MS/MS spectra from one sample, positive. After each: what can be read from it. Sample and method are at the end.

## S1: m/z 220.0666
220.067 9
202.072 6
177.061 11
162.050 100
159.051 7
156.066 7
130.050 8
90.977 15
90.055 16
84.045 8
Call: Neutral losses: HNCO to 177.061. Elutes at 0.3 min.

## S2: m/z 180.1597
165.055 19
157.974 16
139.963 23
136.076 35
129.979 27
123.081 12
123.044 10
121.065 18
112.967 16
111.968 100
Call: No annotation. Elutes at 0.6 min.

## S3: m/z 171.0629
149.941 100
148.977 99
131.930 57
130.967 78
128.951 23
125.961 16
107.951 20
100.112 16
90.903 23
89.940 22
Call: The ion is C6H12NaO4+. Another ion of the same compound would help confirm this. Much of the strong signal is not assigned to this ion. Elutes at 0.6 min.

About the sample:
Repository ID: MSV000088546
